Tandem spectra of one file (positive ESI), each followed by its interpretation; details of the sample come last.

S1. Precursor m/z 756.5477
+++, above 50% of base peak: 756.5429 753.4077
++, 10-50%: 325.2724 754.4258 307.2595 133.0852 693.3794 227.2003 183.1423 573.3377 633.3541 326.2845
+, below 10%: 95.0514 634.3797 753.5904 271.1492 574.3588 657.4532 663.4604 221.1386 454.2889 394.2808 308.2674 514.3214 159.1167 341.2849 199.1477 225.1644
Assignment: Best ion formula, uncertain: C38H78NO13+. This scan alone may not settle the call. RT 6.7 min.

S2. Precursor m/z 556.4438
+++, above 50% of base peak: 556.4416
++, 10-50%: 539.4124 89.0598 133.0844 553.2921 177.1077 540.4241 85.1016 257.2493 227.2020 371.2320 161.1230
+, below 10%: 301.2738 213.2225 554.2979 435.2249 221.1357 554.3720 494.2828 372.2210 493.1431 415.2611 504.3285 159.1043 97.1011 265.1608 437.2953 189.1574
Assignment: Main product ions: 539.4124 C28H59O9+, 89.0598 C4H9O2+, 85.1016 C6H13+. Ion C28H62NO9+, likely [M+NH4]+ of C28H58O9; structure open. RT 6.6 min.

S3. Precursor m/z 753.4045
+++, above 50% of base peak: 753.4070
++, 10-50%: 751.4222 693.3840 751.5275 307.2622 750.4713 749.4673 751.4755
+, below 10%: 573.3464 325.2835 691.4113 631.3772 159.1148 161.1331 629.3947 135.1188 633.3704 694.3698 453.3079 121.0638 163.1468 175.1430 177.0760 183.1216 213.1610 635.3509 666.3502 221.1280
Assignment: Losses from the precursor: C2H4O2 to 693.3840. Small ions: 161.1331 C12H17+. RT 6.7 min.

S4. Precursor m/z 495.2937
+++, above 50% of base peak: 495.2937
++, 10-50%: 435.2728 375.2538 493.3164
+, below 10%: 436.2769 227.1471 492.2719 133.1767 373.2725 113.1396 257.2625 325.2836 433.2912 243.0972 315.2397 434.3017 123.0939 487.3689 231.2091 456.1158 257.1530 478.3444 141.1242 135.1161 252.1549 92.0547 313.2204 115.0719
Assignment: Losses from the precursor: C2H4O2 to 435.2728. Best ion formula, uncertain: C25H44NaO8+. This scan alone may not settle the call. RT 6.7 min.

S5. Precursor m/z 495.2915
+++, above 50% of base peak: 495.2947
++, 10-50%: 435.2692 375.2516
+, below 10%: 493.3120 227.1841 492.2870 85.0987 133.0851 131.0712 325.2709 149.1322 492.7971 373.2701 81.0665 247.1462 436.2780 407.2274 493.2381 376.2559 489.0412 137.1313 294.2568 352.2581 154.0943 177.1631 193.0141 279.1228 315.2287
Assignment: Losses from the precursor: C2H4O2 to 435.2692, C6H12O6 to 315.2287. Best ion formula, uncertain: C25H44NaO8+. This scan alone may not settle the call. RT 6.6 min.

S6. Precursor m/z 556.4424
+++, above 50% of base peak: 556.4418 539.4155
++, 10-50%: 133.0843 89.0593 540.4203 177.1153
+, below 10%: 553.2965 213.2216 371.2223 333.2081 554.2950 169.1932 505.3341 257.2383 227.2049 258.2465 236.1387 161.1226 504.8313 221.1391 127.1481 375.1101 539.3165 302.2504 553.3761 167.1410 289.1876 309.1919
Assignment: Losses from the precursor: NH3 to 539.4155. The ion is C28H62NO9+. This scan alone may not settle the call. RT 6.6 min.

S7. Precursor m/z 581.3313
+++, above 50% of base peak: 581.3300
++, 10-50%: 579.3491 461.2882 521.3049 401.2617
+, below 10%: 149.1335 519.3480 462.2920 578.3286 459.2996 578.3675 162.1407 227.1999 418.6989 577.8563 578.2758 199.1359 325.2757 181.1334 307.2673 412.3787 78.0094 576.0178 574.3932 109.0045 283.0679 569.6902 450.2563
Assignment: Best ion formula, uncertain: C31H49O10+. This scan alone may not settle the call. RT 6.7 min.

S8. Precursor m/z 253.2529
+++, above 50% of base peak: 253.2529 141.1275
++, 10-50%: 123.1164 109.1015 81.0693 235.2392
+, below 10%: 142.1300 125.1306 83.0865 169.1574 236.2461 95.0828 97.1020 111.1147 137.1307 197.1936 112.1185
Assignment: Best ion formula, uncertain: C17H33O+. This scan alone may not settle the call. RT 6.6 min.

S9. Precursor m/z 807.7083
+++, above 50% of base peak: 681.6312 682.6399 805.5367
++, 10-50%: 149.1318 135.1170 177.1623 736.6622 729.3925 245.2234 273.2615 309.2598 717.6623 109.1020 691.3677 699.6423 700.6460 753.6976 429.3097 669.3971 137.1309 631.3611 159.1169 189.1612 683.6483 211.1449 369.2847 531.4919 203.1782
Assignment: Small ions: 159.1169 C12H15+, 149.1318 C11H17+, 135.1170 C10H15+. RT 6.7 min.

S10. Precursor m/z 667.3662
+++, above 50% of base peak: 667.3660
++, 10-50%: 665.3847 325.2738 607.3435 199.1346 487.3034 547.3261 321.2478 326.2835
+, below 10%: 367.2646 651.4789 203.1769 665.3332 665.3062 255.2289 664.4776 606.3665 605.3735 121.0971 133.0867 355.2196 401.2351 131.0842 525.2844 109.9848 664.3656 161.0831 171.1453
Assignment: Losses from the precursor: C2H4O2 to 607.3435, C6H12O6 to 487.3034. RT 6.6 min.

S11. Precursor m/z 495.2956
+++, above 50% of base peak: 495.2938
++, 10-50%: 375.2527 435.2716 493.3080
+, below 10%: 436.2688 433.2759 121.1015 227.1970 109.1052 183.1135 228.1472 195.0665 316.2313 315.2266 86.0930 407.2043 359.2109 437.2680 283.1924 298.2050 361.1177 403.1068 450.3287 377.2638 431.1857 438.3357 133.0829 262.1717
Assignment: Losses from the precursor: C2H4O2 to 435.2716. Best ion formula, uncertain: C25H44NaO8+. This scan alone may not settle the call. RT 6.7 min.

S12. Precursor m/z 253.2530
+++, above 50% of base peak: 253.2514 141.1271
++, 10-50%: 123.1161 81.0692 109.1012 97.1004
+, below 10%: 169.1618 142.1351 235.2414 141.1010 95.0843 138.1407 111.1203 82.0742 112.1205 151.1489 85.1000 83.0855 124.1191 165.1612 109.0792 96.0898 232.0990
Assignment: Losses from the precursor: H2O to 235.2414. Main product ions: 141.1271 C9H17O+, 123.1161 C9H15+, 81.0692 C6H9+. Ion C17H33O+, likely [M+H]+ of C17H32O; structure open. RT 6.6 min.

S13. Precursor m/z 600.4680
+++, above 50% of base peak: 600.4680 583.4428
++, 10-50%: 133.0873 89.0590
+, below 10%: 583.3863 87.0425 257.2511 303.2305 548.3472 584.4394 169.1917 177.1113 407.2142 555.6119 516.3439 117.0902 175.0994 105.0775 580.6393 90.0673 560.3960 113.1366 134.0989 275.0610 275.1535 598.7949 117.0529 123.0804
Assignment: Losses from the precursor: NH3 to 583.4428. Assigned ions: 583.4428 C30H63O10+, 303.2305 C20H31O2+, 177.1113 C8H17O4+, 89.0590 C4H9O2+. Tentatively Polidocanol, CCCCCCCCCCCCOCCOCCOCCOCCOCCOCCOCCOCCOCCO or a related isomer (C30H62O10, [M+NH4]+). Likely class: Organooxygen compounds. RT 6.6 min.
Structure candidates for C30H62O10 [M+NH4]+, most likely first: Polidocanol, CCCCCCCCCCCCOCCOCCOCCOCCOCCOCCOCCOCCOCCO 61% | other 39%

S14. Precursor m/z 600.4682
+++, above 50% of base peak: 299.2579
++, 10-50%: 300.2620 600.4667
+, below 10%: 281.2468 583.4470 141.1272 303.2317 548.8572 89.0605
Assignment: Tentatively Polidocanol, CCCCCCCCCCCCOCCOCCOCCOCCOCCOCCOCCOCCOCCO or a related isomer (C30H62O10, [M+NH4]+). This scan alone may not settle the call. RT 6.6 min.
Structure candidates for C30H62O10 [M+NH4]+, most likely first: Polidocanol, CCCCCCCCCCCCOCCOCCOCCOCCOCCOCCOCCOCCOCCO 57% | other 43%

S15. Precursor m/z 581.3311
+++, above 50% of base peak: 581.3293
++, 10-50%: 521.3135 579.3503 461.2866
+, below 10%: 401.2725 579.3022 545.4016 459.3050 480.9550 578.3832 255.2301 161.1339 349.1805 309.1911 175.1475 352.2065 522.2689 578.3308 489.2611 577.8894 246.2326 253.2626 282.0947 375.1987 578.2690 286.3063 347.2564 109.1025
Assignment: Best ion formula, uncertain: C31H49O10+. This scan alone may not settle the call. RT 6.7 min.

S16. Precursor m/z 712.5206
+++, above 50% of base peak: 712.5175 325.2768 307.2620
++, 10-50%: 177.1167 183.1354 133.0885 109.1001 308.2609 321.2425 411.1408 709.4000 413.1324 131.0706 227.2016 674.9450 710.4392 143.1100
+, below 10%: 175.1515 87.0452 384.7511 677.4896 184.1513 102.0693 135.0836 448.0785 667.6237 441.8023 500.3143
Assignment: Best ion formula, uncertain: C36H74NO12+. This scan alone may not settle the call. RT 6.7 min.

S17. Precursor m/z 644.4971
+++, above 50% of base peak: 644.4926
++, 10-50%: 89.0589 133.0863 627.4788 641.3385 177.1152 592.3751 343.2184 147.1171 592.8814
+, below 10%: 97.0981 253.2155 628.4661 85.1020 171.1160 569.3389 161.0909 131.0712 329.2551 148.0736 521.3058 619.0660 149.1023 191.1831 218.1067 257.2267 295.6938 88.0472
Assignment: The ion is C32H70NO11+. This scan alone may not settle the call. RT 6.6 min.

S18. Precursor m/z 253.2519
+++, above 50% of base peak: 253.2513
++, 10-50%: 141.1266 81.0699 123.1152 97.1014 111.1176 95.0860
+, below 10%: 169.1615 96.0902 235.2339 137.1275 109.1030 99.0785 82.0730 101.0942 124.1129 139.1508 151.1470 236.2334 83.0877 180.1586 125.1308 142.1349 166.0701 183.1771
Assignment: Best ion formula, uncertain: C17H33O+. This scan alone may not settle the call. RT 6.6 min.

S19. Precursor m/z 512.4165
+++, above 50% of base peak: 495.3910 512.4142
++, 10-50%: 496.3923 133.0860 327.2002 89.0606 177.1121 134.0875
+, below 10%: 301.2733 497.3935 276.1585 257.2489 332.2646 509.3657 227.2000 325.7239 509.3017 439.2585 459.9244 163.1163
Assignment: Losses from the precursor: NH3 to 495.3910. Best ion formula, uncertain: C26H58NO8+. This scan alone may not settle the call. RT 6.6 min.
Structure candidates for C26H54O8 [M+NH4]+, most likely first: Dodecylheptaglycol, CCCCCCCCCCCCOCCOCCOCCOCCOCCOCCOCCO 28% | other 72%

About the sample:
Organism: Homo sapiens
Acquired on: maXis impact HD
Extract: 90% ethanol-water
Material: stool (fecal swab)
Method: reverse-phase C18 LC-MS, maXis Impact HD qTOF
Study: American Gut Phase 1 - Metabolomics
Repository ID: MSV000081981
